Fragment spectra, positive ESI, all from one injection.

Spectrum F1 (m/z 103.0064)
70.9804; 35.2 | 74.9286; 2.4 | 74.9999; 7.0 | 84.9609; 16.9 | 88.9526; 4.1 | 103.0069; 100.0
Reads as inorganic or metal-containing ion. Estimated probability 0.80. Eluted at 13.3 min.

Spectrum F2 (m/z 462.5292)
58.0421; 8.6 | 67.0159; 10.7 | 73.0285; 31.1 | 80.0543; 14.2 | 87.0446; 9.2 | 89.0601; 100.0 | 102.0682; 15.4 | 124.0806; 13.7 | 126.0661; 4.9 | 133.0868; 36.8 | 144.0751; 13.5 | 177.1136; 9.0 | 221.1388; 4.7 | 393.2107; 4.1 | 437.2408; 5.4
No annotation. Eluted at 12.7 min.

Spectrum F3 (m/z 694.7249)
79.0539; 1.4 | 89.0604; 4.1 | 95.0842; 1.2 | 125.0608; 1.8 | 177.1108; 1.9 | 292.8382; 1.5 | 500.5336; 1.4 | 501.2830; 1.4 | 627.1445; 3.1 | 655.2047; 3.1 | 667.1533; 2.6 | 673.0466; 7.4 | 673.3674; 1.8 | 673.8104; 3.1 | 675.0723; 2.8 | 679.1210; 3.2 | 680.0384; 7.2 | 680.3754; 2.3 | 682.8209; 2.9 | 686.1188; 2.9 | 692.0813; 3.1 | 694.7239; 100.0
No confident match or formula. Eluted at 12.9 min.

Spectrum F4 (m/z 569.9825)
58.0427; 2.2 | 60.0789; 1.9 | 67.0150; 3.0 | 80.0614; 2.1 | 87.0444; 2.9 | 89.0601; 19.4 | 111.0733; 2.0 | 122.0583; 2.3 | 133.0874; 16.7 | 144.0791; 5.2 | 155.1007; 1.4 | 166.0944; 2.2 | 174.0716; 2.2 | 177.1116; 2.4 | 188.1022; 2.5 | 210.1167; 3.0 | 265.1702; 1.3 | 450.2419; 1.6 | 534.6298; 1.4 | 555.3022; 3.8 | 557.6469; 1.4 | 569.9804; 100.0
Unknown. Eluted at 12.4 min.

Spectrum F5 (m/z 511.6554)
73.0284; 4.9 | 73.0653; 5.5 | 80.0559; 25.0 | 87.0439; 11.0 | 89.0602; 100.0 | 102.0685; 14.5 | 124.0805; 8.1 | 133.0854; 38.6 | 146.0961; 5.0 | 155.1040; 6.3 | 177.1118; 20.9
Unassigned. Eluted at 12.3 min.

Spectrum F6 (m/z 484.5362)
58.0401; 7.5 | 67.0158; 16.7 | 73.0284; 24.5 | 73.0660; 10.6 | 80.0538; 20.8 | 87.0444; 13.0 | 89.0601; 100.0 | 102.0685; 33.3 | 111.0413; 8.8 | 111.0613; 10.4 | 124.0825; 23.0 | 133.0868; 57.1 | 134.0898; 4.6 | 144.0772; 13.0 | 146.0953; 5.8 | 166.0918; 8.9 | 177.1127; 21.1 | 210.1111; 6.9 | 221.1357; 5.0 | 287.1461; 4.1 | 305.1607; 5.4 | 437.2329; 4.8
Unassigned. Eluted at 12.7 min.

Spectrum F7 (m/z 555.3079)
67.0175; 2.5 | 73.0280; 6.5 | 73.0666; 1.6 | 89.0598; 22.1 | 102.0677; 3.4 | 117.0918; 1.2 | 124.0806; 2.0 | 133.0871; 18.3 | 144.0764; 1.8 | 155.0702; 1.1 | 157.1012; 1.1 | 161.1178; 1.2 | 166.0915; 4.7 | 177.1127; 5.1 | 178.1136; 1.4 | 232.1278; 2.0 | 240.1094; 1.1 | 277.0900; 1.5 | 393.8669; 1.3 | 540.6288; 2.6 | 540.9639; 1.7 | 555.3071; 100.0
No annotation. Eluted at 12.4 min.

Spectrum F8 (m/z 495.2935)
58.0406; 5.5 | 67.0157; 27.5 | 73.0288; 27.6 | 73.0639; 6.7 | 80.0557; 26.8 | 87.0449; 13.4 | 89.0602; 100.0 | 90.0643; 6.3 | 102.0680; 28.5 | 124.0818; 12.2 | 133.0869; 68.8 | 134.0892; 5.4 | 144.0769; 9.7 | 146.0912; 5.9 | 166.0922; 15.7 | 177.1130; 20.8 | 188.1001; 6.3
Unassigned. Eluted at 12.8 min.

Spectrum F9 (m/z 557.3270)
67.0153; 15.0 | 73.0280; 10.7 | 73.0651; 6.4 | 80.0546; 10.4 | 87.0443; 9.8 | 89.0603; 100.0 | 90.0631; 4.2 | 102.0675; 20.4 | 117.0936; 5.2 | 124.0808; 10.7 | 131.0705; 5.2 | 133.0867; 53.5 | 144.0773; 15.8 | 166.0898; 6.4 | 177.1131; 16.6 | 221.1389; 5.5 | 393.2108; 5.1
Unknown. Eluted at 12.4 min.

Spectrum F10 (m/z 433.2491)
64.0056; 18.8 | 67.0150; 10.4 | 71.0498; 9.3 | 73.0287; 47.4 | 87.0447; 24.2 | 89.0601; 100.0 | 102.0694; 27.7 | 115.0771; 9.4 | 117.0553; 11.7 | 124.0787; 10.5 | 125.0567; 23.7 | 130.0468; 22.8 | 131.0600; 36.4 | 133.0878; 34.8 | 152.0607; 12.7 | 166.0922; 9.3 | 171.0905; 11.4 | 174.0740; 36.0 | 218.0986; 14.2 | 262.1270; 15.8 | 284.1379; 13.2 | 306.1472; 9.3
Unassigned. Eluted at 12.5 min.

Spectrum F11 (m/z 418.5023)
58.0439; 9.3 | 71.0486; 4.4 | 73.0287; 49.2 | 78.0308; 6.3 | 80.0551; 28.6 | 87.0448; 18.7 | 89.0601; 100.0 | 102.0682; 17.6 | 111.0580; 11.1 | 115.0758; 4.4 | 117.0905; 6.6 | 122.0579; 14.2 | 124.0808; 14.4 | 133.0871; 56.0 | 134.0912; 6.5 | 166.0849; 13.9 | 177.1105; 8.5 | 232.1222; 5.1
Unassigned. Eluted at 12.5 min.

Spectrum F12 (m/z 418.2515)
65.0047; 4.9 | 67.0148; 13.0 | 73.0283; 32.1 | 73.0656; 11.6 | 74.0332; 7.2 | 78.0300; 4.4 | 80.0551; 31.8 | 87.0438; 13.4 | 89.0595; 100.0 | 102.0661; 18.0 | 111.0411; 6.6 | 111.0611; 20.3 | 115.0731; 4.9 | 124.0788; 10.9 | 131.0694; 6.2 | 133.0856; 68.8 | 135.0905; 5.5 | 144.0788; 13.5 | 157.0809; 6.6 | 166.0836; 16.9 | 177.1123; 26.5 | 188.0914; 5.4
No confident match or formula. Eluted at 12.4 min.

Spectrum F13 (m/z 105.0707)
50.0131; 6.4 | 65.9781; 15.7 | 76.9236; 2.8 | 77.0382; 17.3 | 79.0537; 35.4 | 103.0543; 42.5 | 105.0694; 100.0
Main product ions: 79.0537 C6H7+, 77.0382 C6H5+. The ion is C8H9+. Eluted at 13.4 min.

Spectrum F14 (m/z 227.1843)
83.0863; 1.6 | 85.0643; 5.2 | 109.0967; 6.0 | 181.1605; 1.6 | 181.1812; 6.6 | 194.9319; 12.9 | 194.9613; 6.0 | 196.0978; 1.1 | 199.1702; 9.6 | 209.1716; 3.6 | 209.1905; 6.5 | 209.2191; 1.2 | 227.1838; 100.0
Best ion formula, uncertain: C13H24NO2+. What was isolated is the M+1 isotope of that ion. Eluted at 13.2 min.

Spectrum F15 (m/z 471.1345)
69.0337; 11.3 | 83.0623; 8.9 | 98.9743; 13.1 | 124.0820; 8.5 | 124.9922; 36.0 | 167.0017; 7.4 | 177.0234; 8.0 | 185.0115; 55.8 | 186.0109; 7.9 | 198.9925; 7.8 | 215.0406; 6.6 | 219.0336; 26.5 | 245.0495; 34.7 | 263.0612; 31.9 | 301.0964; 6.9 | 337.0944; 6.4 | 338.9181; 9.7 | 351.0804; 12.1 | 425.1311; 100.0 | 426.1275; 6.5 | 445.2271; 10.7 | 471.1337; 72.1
Formula candidates: C22H23N4O6S+ (score 0.10, explains 85%). Eluted at 13.4 min.

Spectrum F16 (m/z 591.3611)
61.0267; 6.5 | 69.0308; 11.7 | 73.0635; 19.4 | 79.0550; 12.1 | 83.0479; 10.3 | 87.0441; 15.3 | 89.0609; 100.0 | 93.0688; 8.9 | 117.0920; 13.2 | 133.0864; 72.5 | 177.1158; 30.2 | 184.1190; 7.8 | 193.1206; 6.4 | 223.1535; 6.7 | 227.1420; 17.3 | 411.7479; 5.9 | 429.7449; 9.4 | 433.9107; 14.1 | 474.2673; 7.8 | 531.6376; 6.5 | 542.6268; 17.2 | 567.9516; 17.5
Assigned ions: 133.0864 C6H13O3+, 89.0609 C4H9O2+. [M+H]+ of C26H54O14, probably HO-PEG13-OH, OCCOCCOCCOCCOCCOCCOCCOCCOCCOCCOCCOCCOCCO. Estimated probability 0.85. Eluted at 12.3 min.
Chance of each structure for C26H54O14 [M+H]+: HO-PEG13-OH, OCCOCCOCCOCCOCCOCCOCCOCCOCCOCCOCCOCCOCCO 0.85 | none of these 0.15

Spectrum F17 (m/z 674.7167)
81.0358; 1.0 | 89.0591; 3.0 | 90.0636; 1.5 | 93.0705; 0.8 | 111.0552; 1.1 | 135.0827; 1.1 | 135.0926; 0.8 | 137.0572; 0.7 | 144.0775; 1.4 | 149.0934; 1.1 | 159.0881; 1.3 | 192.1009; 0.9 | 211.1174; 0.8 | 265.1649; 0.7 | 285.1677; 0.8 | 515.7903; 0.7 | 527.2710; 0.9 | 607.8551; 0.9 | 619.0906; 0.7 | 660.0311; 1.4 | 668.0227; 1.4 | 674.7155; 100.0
No confident match or formula. Eluted at 12.8 min.

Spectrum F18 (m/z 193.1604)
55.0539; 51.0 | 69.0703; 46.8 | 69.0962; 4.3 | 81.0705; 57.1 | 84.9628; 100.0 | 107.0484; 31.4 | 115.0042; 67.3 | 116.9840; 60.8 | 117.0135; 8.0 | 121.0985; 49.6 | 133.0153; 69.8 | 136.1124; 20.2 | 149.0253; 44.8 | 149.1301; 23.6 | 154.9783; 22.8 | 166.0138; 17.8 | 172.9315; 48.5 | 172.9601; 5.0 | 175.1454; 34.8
Best ion formula, uncertain: C13H21O+. A better scan would help confirm this. Some main peaks are unassigned, so the spectrum may be mixed. Eluted at 13.3 min.

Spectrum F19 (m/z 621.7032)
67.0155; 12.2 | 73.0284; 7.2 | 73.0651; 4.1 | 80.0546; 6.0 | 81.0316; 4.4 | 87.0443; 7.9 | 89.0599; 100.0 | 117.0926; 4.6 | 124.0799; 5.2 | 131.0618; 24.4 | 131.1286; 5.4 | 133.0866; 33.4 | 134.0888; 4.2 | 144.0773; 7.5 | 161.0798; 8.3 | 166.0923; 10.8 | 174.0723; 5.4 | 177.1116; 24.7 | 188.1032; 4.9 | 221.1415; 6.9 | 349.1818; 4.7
Unassigned. Eluted at 12.7 min.

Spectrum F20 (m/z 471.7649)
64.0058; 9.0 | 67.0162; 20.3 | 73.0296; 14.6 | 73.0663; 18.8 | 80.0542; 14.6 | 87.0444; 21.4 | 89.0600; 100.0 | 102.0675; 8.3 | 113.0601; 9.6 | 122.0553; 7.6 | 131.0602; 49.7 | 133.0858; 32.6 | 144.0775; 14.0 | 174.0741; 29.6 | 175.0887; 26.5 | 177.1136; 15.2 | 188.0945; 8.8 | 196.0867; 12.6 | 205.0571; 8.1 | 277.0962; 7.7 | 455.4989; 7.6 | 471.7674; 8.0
Not annotated. Eluted at 12.7 min.

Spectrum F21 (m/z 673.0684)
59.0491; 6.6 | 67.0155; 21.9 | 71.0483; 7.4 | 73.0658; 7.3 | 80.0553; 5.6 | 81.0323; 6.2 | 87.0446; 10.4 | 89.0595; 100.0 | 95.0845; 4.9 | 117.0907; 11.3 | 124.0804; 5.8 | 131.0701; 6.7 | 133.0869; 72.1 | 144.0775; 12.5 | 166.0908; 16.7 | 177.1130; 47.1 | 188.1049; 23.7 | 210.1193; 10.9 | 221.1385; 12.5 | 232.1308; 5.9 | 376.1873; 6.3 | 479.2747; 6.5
Unassigned. Eluted at 12.9 min.

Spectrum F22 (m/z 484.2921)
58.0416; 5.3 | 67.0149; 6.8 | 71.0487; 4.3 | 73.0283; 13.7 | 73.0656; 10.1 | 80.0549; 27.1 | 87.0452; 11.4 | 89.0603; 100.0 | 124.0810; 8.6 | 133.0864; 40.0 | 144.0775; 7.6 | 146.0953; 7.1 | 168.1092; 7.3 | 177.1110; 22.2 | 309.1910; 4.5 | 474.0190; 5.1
Unknown. Eluted at 12.9 min.

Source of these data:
Organism or sample type: Mus musculus
MS platform: 6545 Q-TOF LC/MS
Study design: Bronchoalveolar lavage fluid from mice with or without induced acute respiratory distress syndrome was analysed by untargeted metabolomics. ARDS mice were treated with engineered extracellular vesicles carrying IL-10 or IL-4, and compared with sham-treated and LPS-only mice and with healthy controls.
Latitude and longitude as deposited: 40.00 N, 83.02 W
Treatment: LPS, no vesicle treatment
Material: bronchoalveolar lavage fluid
Extract: chloroform-methanol-water (1:3:1)
Health: ARDS (acute respiratory distress syndrome)
Data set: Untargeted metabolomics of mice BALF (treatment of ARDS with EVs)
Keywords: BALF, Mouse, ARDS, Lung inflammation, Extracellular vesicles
